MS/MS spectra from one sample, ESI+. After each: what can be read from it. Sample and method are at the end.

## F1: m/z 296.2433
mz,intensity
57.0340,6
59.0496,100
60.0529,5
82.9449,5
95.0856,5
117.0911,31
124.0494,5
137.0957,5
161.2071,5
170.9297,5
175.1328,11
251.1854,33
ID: Tentative composition C14H34NO5+. Observed at 119 s.
Peaks: 251.1854: C12H27O5+; 137.0957: C9H13O+; 117.0911: C6H13O2+; 95.0856: C7H11+; 59.0496: C3H7O+; 57.0340: C3H5O+
Ranked candidates for C14H30O5 [M+NH4]+: CCOCC(C)OCC(C)OCC(C)OCC(C)O: 27%; 2-[2-[2-(2-ethoxypropoxy)propoxy]propoxy]propan-1-ol, CCOC(C)COC(C)COC(C)COC(C)CO: 8%; CCOCCCOCCCOCCCOCCCO (in silico): 3%; something else: 62%

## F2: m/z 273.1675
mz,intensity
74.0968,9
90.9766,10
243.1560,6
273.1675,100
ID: Ion formula C12H26NaO5+; adduct and structure open. Another ion of the same compound would help confirm this. Observed at 124 s.

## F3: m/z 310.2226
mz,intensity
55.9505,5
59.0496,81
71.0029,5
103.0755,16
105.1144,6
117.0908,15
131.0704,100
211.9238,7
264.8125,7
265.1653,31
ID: C14H32NO6+; most likely C14H28O6 as [M+NH4]+. No structure assigned. Observed at 132 s.
Peaks: 265.1653: C12H25O6+; 131.0704: C6H11O3+; 117.0908: C6H13O2+; 103.0755: C5H11O2+; 59.0496: C3H7O+

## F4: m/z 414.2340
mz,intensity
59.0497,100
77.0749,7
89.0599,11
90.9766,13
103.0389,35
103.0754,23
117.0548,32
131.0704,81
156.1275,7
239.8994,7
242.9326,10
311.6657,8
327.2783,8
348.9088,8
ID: Ranked ion formulas (unconfirmed): C17H36NO10+ (55% of fragment height). The first would be C17H32O10 as [M+NH4]+. Assuming C17H36NO10+: assigned ions: 131.0704 C6H11O3+, 117.0548 C5H9O3+, 103.0754 C5H11O2+, 103.0389 C4H7O3+, 89.0599 C4H9O2+, 59.0497 C3H7O+. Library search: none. Observed at 155 s.

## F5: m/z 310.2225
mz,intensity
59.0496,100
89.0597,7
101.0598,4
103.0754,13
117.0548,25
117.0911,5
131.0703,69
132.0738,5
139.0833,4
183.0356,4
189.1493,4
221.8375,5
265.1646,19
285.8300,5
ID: C14H32NO6+; most likely C14H28O6 as [M+NH4]+. No structure assigned. Observed at 157 s.
Peaks: 265.1646: C12H25O6+; 131.0703: C6H11O3+; 117.0911: C6H13O2+; 117.0548: C5H9O3+; 103.0754: C5H11O2+; 89.0597: C4H9O2+; 59.0496: C3H7O+

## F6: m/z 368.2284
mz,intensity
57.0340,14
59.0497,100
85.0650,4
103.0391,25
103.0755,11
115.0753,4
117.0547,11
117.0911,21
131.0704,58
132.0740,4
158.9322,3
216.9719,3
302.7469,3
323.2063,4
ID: Ranked ion formulas (unconfirmed): C16H34NO8+ (72% of fragment height). The first would be C16H30O8 as [M+NH4]+. Assuming C16H34NO8+: main product ions: 323.2063 C15H31O7+, 131.0704 C6H11O3+, 117.0911 C6H13O2+, 117.0547 C5H9O3+, 103.0755 C5H11O2+, 103.0391 C4H7O3+, 85.0650 C5H9O+, 59.0497 C3H7O+, 57.0340 C3H5O+. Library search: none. Observed at 172 s.

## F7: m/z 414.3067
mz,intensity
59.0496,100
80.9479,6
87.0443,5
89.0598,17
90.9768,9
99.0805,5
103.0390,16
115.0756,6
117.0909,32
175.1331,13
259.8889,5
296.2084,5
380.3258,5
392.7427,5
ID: Low-mass fragments fit 117.0909 C6H13O2+, 115.0756 C6H11O2+, 103.0390 C4H7O3+, 89.0598 C4H9O2+, 87.0443 C4H7O2+, 59.0496 C3H7O+. Possible markers: 89.0598 (polyethylene glycol unit). Formula: undetermined. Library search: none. Observed at 180 s.

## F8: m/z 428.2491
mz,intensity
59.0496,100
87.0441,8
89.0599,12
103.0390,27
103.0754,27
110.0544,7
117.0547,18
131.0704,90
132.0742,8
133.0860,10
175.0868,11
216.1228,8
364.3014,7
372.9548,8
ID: [M+NH4]+ of C18H34O10; best candidate, uncertain: CCOC(=O)COCCOCCOCCOCCOCCOCC(=O)OCC. Observed at 180 s.
Peaks: 216.1228: C10H18NO4+; 133.0860: C6H13O3+; 131.0704: C6H11O3+; 117.0547: C5H9O3+; 103.0754: C5H11O2+; 103.0390: C4H7O3+; 89.0599: C4H9O2+; 87.0441: C4H7O2+; 59.0496: C3H7O+
Ranked candidates for C18H34O10 [M+NH4]+: CCOC(=O)COCCOCCOCCOCCOCCOCC(=O)OCC: 55%; something else: 45%

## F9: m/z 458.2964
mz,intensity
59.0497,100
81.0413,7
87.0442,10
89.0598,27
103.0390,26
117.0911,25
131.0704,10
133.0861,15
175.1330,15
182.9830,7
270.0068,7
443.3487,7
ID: C20H44NO10+; most likely C20H40O10 as [M+NH4]+. No structure assigned. Likely class: Carboxylic acids and derivatives. A better scan would help confirm this. Observed at 181 s.
Peaks: 175.1330: C9H19O3+; 133.0861: C6H13O3+; 131.0704: C6H11O3+; 117.0911: C6H13O2+; 103.0390: C4H7O3+; 89.0598: C4H9O2+; 87.0442: C4H7O2+; 59.0497: C3H7O+
Ranked candidates for C20H40O10 [M+NH4]+: COC(=O)COCCOCCOCCOCCOCCOCCOCCOC(C)C: 16%; CC(C)(C)OC(=O)COCCOCCOCCOCCOCCOCCOCCO: 3%; COCCOCCOCCOCCOCCOCCOCCOCC(=O)OC(C)C (in silico): 3%; something else: 78%

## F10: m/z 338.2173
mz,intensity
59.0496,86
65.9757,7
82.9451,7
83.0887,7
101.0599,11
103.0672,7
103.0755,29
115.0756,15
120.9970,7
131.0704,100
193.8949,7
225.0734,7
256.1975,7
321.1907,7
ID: Ranked ion formulas (unconfirmed): C15H32NO7+ (49% of fragment height). The first would be C15H28O7 as [M+NH4]+. Assuming C15H32NO7+: main product ions: 321.1907 C15H29O7+, 131.0704 C6H11O3+, 115.0756 C6H11O2+, 103.0755 C5H11O2+, 101.0599 C5H9O2+, 59.0496 C3H7O+. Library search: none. Observed at 185 s.

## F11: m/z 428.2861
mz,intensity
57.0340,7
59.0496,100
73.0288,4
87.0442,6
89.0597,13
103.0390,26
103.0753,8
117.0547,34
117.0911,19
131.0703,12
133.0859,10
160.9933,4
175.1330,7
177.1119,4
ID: C19H42NO9+; most likely C19H38O9 as [M+NH4]+. No structure assigned. A better scan would help confirm this. Observed at 187 s.
Peaks: 177.1119: C8H17O4+; 175.1330: C9H19O3+; 133.0859: C6H13O3+; 131.0703: C6H11O3+; 117.0911: C6H13O2+; 117.0547: C5H9O3+; 103.0753: C5H11O2+; 103.0390: C4H7O3+; 89.0597: C4H9O2+; 87.0442: C4H7O2+; 59.0496: C3H7O+; 57.0340: C3H5O+
Ranked candidates for C19H38O9 [M+NH4]+: C=CCOCCOCCOCCOCCOCCOCCOCCOCCO: 27%; CC(C)(C)OC(=O)CCOCCOCCOCCOCCOCCOCCO: 11%; C=C(C)OCCOCCOCCOCCOCCOCCOCCOCCO: 6%; OCCOCCOCCOCCOCCOCCOCCOC1CCCCO1: 3%; COC(=O)CCOCCOCCOCCOCCOCCOCCOC(C)C: 3%; something else: 50%

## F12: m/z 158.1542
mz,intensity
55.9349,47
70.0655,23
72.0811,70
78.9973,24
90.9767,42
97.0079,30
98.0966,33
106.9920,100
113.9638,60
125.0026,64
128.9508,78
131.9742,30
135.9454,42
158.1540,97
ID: Tentative composition C9H20NO+. Some main peaks are unassigned, so the spectrum may be mixed. Observed at 188 s.

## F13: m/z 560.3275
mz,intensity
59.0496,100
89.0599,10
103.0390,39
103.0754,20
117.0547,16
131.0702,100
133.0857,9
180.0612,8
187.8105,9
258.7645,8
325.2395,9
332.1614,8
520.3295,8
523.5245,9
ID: Tentative composition C24H50NO13+. This spectrum alone may not be enough to confirm it. Observed at 189 s.
Peaks: 133.0857: C6H13O3+; 131.0702: C6H11O3+; 117.0547: C5H9O3+; 103.0754: C5H11O2+; 103.0390: C4H7O3+; 89.0599: C4H9O2+; 59.0496: C3H7O+

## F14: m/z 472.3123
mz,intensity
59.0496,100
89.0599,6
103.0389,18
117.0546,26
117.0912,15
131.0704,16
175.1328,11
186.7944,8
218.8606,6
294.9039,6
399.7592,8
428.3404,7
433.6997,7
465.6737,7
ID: C21H46NO10+; most likely C21H42O10 as [M+NH4]+. No structure assigned. Likely class: Carboxylic acids and derivatives. A better scan would help confirm this. Observed at 189 s.
Peaks: 175.1328: C9H19O3+; 131.0704: C6H11O3+; 117.0912: C6H13O2+; 117.0546: C5H9O3+; 103.0389: C4H7O3+; 89.0599: C4H9O2+; 59.0496: C3H7O+
Ranked candidates: CCCCOCCOCCOCCOCCOCCOCCOCCOCC(=O)OC as [M+NH4]+: 21%; COCCOCCOCCOCCOCCOCCOCCOCC(=O)OC(C)(C)C as [M+NH4]+: 12%; COCCOCCOCCOCCOCCOCCOCCOCCOCCOCCN as [M+H]+: 5%; something else: 62%

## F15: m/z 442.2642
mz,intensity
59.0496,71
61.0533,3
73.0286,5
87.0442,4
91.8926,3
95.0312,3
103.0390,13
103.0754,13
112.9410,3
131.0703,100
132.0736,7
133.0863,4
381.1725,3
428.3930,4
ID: C19H40NO10+; most likely C19H36O10 as [M+NH4]+. No structure assigned. Observed at 190 s.
Peaks: 133.0863: C6H13O3+; 131.0703: C6H11O3+; 103.0754: C5H11O2+; 103.0390: C4H7O3+; 73.0286: C3H5O2+; 59.0496: C3H7O+
Ranked candidates for C19H36O10 [M+NH4]+: COC(=O)COCCOCCOCCOCCOCCOCC(=O)OC(C)(C)C: 18%; something else: 82%

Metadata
Organism: Homo sapiens
Acquired on: Q Exactive
Material: human milk
Repository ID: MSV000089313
